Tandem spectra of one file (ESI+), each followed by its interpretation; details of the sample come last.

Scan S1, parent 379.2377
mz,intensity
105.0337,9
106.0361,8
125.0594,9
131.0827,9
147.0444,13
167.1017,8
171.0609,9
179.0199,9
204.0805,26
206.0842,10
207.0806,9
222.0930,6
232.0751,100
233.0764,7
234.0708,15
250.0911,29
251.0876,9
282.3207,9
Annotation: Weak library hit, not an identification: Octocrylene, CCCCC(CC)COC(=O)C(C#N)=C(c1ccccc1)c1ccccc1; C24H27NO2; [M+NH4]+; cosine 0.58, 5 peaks. No formula scored well. RT = 2.3 min

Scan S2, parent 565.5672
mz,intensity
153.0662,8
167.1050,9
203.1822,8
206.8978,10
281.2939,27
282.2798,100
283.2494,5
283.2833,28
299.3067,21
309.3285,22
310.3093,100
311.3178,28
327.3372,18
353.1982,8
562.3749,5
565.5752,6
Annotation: Likely N-[2-(hexadecanoylamino)ethyl]octadecanamide, CCCCCCCCCCCCCCCCCC(=O)NCCNC(=O)CCCCCCCCCCCCCCC or a close isomer (C36H72N2O2, [M+H]+). Likely class: Fatty Acyls. Confidence 0.73. RT = 7.9 min.
Chance of each structure for C36H72N2O2 [M+H]+: N-[2-(hexadecanoylamino)ethyl]octadecanamide, CCCCCCCCCCCCCCCCCC(=O)NCCNC(=O)CCCCCCCCCCCCCCC: 0.73; none of these: 0.27
Peaks: 281.2939 C18H37N2+; 282.2798 C18H36NO+; 299.3067 C18H39N2O+; 309.3285 C20H41N2+; 310.3093 C20H40NO+; 327.3372 C20H43N2O+

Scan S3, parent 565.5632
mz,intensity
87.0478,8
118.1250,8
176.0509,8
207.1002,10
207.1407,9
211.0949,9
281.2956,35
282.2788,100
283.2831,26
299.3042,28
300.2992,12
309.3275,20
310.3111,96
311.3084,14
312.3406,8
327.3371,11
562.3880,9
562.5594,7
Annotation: Likely N-[2-(hexadecanoylamino)ethyl]octadecanamide, CCCCCCCCCCCCCCCCCC(=O)NCCNC(=O)CCCCCCCCCCCCCCC or a close isomer (C36H72N2O2, [M+H]+). Confidence 0.71. RT = 8.0 min.
Chance of each structure for C36H72N2O2 [M+H]+: N-[2-(hexadecanoylamino)ethyl]octadecanamide, CCCCCCCCCCCCCCCCCC(=O)NCCNC(=O)CCCCCCCCCCCCCCC: 0.71; none of these: 0.29
Peaks: 281.2956 C18H37N2+; 282.2788 C18H36NO+; 299.3042 C18H39N2O+; 309.3275 C20H41N2+; 310.3111 C20H40NO+; 327.3371 C20H43N2O+

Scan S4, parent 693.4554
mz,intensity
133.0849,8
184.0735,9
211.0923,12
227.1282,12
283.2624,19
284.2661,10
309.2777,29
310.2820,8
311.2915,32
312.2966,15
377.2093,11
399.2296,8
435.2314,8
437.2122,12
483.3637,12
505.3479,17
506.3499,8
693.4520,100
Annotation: Composition C37H66NaO10+; not identified further. This scan alone may not settle the call. RT = 8.2 min

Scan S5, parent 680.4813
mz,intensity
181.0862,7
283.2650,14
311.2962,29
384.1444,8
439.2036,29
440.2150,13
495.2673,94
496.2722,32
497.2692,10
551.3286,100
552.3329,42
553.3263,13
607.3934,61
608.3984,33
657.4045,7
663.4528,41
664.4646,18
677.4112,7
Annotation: [M+NH4]+ of C42H63O4P, probably Tris(2,4-di-tert-butylphenyl)phosphate, CC(C)(C)c1ccc(OP(=O)(Oc2ccc(C(C)(C)C)cc2C(C)(C)C)Oc2ccc(C(C)(C)C)cc2C(C)(C)C)c(C(C)(C)C)c1. Likely class: Organic phosphoric acids and derivatives. Confidence 0.77. RT = 8.2 min.
Chance of each structure for C42H63O4P [M+NH4]+: Tris(2,4-di-tert-butylphenyl)phosphate, CC(C)(C)c1ccc(OP(=O)(Oc2ccc(C(C)(C)C)cc2C(C)(C)C)Oc2ccc(C(C)(C)C)cc2C(C)(C)C)c(C(C)(C)C)c1: 0.77; none of these: 0.23
Peaks: 439.2036 C26H32O4P+; 495.2673 C30H40O4P+; 551.3286 C34H48O4P+; 607.3934 C38H56O4P+ (loss of C4H11N); 608.3984 C38H57O4P+•; 663.4528 C42H64O4P+ (loss of NH3); 664.4646 C42H65O4P+•

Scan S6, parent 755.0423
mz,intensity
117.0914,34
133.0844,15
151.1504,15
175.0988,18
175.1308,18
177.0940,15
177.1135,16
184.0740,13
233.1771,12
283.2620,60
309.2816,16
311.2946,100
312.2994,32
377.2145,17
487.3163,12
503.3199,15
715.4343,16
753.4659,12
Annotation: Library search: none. No formula scored well. Small ions: 117.0914 C6H13O2+. RT = 8.2 min

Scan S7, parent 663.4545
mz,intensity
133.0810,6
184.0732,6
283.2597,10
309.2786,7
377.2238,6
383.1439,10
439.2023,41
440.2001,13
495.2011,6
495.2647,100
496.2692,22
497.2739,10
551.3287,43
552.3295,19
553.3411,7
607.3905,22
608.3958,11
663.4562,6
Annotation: [M+H]+ of C42H63O4P, probably Tris(2,4-di-tert-butylphenyl)phosphate, CC(C)(C)c1ccc(OP(=O)(Oc2ccc(C(C)(C)C)cc2C(C)(C)C)Oc2ccc(C(C)(C)C)cc2C(C)(C)C)c(C(C)(C)C)c1. Likely class: Organic phosphoric acids and derivatives. Confidence 0.80. RT = 8.2 min.
Chance of each structure for C42H63O4P [M+H]+: Tris(2,4-di-tert-butylphenyl)phosphate, CC(C)(C)c1ccc(OP(=O)(Oc2ccc(C(C)(C)C)cc2C(C)(C)C)Oc2ccc(C(C)(C)C)cc2C(C)(C)C)c(C(C)(C)C)c1: 0.80; none of these: 0.20
Peaks: 377.2238 C22H34O3P+; 439.2023 C26H32O4P+; 495.2647 C30H40O4P+; 551.3287 C34H48O4P+; 553.3411 C34H50O4P+; 607.3905 C38H56O4P+ (loss of C4H8); 608.3958 C38H57O4P+•; 663.4562 C42H64O4P+ precursor

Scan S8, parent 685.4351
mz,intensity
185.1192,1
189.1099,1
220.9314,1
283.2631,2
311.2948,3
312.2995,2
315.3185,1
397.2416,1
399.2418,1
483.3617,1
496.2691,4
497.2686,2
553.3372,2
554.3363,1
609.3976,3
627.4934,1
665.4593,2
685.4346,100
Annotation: Tentative composition C42H63NaO4P+. This ion alone may not settle the call. RT = 8.3 min

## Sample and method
Species: Homo sapiens
Instrument: maXis
Clinical group: transplant recipients, chronic illness
Side: Right
Treatment: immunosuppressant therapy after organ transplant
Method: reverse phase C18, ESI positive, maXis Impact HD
Time: lab visit
Material: axilla skin swab
Extract: methanol 100%
Data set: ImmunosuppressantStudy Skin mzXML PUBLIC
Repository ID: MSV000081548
